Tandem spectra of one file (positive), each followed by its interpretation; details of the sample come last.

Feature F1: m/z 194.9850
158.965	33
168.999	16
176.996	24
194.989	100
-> Likely inorganic or metal-containing ion. This scan alone may not settle the call. Eluted at 111 s.

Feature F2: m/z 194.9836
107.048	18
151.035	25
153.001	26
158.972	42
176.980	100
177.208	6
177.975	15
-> Likely inorganic or metal-containing ion. This scan alone may not settle the call. Eluted at 114 s.

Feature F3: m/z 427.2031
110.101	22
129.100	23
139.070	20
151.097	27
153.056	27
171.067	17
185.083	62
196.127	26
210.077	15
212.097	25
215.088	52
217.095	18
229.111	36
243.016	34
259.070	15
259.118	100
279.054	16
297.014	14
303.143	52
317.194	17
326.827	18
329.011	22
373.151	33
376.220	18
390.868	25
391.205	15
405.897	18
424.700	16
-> Unassigned. Eluted at 136 s.

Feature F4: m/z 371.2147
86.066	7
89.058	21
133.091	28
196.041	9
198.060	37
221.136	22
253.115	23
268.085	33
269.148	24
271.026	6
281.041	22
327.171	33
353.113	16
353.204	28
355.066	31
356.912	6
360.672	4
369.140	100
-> Neutral losses: H2O to 353.204. Fragments with one fitting formula: 89.058 C4H9O2+. Often a marker: 89.058 (polyethylene glycol unit); isomers are possible. Eluted at 150 s.

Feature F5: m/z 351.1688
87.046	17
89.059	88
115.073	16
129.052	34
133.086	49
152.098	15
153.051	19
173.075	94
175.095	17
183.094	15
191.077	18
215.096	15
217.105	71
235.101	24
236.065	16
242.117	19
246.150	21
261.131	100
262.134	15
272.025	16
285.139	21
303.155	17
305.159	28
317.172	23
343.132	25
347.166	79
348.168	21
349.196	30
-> Fragments with one fitting formula: 89.059 C4H9O2+, 87.046 C4H7O2+. Often a marker: 89.059 (polyethylene glycol unit); isomers are possible. Eluted at 170 s.

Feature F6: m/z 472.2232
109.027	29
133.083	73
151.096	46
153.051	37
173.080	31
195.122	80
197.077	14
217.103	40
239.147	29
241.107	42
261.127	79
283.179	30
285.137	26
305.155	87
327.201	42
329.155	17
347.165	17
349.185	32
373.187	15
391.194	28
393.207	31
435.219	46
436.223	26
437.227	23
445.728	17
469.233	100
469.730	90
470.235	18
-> No confident match or formula. Eluted at 187 s.

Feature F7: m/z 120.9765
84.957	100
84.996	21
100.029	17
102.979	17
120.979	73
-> Likely inorganic or metal-containing ion. This scan alone may not settle the call. Eluted at 236 s.

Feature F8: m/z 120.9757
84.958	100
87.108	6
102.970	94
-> Likely inorganic or metal-containing ion. This scan alone may not settle the call. Eluted at 247 s.

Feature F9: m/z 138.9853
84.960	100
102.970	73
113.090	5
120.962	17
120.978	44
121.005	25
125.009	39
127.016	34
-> Likely inorganic or metal-containing ion. This scan alone may not settle the call. Eluted at 248 s.

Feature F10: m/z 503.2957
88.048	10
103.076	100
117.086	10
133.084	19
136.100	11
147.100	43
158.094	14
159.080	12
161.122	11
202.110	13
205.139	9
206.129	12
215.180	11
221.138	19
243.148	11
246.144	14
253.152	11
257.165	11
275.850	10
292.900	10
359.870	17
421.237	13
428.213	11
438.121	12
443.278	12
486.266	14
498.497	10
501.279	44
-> Neutral losses: NH3 to 486.266, C2H4O2 to 443.278. Eluted at 268 s.

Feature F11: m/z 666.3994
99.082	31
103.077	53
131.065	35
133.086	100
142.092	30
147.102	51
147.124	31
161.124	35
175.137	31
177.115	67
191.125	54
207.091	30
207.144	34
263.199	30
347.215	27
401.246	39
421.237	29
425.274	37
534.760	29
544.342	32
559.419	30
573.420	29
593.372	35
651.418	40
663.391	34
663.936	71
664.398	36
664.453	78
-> Fragments with one fitting formula: 147.124 C5H15N4O+, 99.082 C6H11O+. Eluted at 339 s.

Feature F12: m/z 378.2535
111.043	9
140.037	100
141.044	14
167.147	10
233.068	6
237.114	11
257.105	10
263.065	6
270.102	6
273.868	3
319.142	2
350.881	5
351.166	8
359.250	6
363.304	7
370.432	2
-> Candidate ion formulas, none certain: C24H32N3O+ (score 0.34, explains 40%). Eluted at 381 s.

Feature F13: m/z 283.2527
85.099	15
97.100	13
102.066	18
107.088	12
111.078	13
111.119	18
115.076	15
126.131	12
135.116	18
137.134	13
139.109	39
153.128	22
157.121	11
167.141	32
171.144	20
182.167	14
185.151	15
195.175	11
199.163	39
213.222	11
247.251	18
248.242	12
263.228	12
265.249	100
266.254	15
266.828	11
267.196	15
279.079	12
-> Unknown. Eluted at 463 s.

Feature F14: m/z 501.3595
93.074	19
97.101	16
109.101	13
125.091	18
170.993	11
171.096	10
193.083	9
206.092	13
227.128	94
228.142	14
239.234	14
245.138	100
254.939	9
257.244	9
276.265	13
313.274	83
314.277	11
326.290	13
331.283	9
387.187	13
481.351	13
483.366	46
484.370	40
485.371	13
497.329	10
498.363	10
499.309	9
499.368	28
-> Neutral losses: HF to 481.351. Fragments with one fitting formula: 97.101 C7H13+. Eluted at 465 s.

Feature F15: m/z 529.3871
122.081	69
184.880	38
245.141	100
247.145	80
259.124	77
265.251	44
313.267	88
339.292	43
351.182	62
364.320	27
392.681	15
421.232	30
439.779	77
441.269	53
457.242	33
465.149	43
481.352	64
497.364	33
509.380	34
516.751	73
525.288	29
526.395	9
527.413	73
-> Neutral losses: HF to 509.380, CH4O to 497.364. Fragments with one fitting formula: 122.081 C4H12NO3+. Eluted at 467 s.

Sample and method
Organism or sample type: Homo sapiens
Acquired on: maXis
This injection: clinical group: healthy; material: facial skin swab; extract: ethanol-water 1:1; method: C18 reverse phase, ESI positive, maXis
Study: Shiseido skin samples
Tags: skin, beauty products
MassIVE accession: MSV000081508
